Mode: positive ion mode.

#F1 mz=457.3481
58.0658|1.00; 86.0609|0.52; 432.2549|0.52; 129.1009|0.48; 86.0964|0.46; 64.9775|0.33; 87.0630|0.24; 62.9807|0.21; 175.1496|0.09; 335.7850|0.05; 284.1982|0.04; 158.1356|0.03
Small ions: 86.0964 C5H12N+, 86.0609 C4H8NO+, 58.0658 C3H8N+. Commonly read as 86.0964 (leucine or isoleucine immonium), though other structures fit. RT 151 s.

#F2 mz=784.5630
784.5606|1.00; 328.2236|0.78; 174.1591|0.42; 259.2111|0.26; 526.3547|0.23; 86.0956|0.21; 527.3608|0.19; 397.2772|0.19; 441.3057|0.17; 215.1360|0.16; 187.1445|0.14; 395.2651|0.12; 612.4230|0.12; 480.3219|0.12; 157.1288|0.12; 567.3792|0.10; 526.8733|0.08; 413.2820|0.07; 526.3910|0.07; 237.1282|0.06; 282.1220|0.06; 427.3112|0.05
Small ions: 174.1591 C8H20N3O+, 86.0956 C5H12N+. Commonly read as 86.0956 (leucine or isoleucine immonium), though other structures fit. RT 152 s.

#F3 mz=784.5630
215.1385|1.00 [C10H19N2O3+]; 86.0958|0.45 [C5H12N+]; 187.1427|0.39; 216.1430|0.23; 312.2249|0.13; 328.2196|0.12; 103.0926|0.11; 58.0658|0.10 [C3H8N+]; 227.1715|0.09 [C8H19N8+]; 171.1473|0.07; 210.1607|0.07 [C11H20N3O+]; 302.2004|0.05; 112.0765|0.05 [C6H10NO+]; 329.2212|0.05; 527.3603|0.05 [C29H51O8+]; 129.0971|0.04; 214.1546|0.03; 340.2196|0.03; 310.2107|0.03; 338.2419|0.03; 283.1854|0.03; 500.3697|0.03
Tentative composition C38H74N9O8+. (p = 0.53). RT 152 s.

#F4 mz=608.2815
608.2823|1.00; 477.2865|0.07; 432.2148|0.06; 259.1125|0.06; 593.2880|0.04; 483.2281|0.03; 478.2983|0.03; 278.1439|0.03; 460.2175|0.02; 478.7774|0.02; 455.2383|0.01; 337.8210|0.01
Candidate ion formulas, none certain: C27H47NO12P+, score 0.14. RT 152 s.

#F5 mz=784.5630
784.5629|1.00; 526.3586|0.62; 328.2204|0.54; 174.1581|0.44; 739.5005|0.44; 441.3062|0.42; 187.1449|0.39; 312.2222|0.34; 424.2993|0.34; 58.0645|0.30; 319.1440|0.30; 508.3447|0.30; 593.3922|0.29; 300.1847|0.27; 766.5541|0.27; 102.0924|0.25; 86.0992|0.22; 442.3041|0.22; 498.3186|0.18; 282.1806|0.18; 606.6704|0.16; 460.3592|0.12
Losses from the precursor: H2O to 766.5541. Small ions: 58.0645 C3H8N+. RT 153 s.

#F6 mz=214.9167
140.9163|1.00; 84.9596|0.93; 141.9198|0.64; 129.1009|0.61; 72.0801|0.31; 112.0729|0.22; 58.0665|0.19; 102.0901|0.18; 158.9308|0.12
Tentative composition C3H2Cl2N2O3P+. A better scan would help confirm this. Some main peaks are unassigned, so the spectrum may be mixed. RT 153 s.

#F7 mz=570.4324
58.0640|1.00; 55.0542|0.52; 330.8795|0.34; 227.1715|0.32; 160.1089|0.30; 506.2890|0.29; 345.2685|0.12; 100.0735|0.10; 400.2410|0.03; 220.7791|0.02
Small ions: 58.0640 C3H8N+, 55.0542 C4H7+. RT 155 s.

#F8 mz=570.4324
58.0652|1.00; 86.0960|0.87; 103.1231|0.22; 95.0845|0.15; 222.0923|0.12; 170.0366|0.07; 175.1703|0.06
Small ions: 103.1231 C5H15N2+, 86.0960 C5H12N+, 58.0652 C3H8N+. Commonly read as 86.0960 (leucine or isoleucine immonium), though other structures fit. RT 155 s.

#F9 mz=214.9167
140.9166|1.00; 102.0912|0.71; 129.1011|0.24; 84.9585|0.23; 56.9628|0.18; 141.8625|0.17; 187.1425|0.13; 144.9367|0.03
Tentative composition C3H2Cl2N2O3P+. A better scan would help confirm this. Some main peaks are unassigned, so the spectrum may be mixed. RT 159 s.

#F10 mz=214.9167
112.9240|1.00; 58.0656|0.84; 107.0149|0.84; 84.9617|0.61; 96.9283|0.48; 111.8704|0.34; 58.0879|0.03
Reads as inorganic or metal-containing ion. (p = 0.65). RT 159 s.

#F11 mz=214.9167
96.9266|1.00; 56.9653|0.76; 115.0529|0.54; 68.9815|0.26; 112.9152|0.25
Reads as inorganic or metal-containing ion. (p = 0.65). RT 159 s.

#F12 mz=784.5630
215.1376|1.00; 86.0965|0.56 [C5H12N+]; 187.1437|0.54 [C9H19N2O2+]; 328.2219|0.49; 58.0644|0.36 [C3H8N+]; 115.0865|0.18 [C5H11N2O+]; 102.0899|0.14; 143.0795|0.13; 216.1413|0.11; 464.3198|0.11; 259.2138|0.11; 344.2665|0.11; 310.2101|0.10 [C12H24N9O+]; 144.1020|0.09 [C7H14NO2+]; 217.1440|0.09; 271.1626|0.08 [C9H19N8O2+]; 473.2676|0.08; 312.2168|0.07; 112.0748|0.07 [C6H10NO+]; 347.1579|0.06; 412.2841|0.05 [C26H38NO3+]; 442.3165|0.05 [C24H44NO6+]
Tentative composition C38H74N9O8+. (p = 0.53). RT 159 s.

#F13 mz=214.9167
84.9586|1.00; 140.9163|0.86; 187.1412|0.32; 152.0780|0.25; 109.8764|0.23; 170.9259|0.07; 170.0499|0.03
Reads as inorganic or metal-containing ion. (p = 0.80). RT 162 s.

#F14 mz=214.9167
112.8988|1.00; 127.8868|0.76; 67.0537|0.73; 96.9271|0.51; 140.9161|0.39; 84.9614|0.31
Reads as inorganic or metal-containing ion. (p = 0.65). RT 162 s.

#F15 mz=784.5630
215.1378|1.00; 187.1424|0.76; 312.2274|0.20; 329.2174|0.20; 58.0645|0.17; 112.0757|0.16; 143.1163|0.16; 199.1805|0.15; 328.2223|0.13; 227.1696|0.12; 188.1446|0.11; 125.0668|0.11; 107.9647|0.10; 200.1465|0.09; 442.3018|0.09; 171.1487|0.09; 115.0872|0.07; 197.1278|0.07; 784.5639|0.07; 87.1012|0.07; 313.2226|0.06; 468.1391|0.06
Small ions: 115.0872 C5H11N2O+, 58.0645 C3H8N+. RT 163 s.

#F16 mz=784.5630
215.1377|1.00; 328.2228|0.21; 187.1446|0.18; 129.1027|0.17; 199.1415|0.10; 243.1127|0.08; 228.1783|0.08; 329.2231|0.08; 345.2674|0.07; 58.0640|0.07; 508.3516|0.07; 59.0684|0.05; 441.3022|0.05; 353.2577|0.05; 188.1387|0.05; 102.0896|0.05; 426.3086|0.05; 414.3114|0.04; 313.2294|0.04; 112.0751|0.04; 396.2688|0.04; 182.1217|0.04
Small ions: 129.1027 C6H13N2O+, 58.0640 C3H8N+. RT 165 s.

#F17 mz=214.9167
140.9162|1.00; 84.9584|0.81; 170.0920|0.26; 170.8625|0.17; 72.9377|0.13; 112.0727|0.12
Reads as inorganic or metal-containing ion. (p = 0.65). RT 166 s.

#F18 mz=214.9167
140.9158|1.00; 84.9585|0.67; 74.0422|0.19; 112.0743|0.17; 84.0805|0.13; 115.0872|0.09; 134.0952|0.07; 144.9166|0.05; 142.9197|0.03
Reads as inorganic or metal-containing ion. (p = 0.80). RT 167 s.

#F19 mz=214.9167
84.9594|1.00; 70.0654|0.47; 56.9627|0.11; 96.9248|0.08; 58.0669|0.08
Reads as inorganic or metal-containing ion. (p = 0.65). RT 167 s.

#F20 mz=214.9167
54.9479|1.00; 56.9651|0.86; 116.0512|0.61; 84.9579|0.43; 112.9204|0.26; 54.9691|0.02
Reads as inorganic or metal-containing ion. (p = 0.65). RT 167 s.

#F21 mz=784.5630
215.1380|1.00 [C10H19N2O3+]; 187.1429|0.72 [C9H19N2O2+]; 328.2216|0.59; 58.0656|0.44 [C3H8N+]; 86.0956|0.28 [C5H12N+]; 329.2259|0.22; 259.2123|0.17 [C12H27N4O2+]; 216.1408|0.16; 188.1471|0.15; 282.1814|0.15 [C14H24N3O3+]; 340.9825|0.14; 174.1581|0.14; 423.2967|0.14; 102.0898|0.13; 69.0677|0.13; 157.1326|0.13 [C8H17N2O+]; 199.1395|0.11; 199.1789|0.11; 171.1112|0.11; 112.0730|0.11; 214.1529|0.09; 200.1473|0.09
Tentative composition C38H74N9O8+. (p = 0.53). RT 168 s.

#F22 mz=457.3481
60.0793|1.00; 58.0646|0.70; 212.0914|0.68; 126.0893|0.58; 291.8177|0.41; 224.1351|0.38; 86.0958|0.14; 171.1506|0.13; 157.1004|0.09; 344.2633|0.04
Small ions: 157.1004 C12H13+, 86.0958 C5H12N+, 58.0646 C3H8N+. RT 169 s.

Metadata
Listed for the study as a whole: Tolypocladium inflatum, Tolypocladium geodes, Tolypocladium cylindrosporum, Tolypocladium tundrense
MS platform: 6545 Q-TOF LC/MS
Preparation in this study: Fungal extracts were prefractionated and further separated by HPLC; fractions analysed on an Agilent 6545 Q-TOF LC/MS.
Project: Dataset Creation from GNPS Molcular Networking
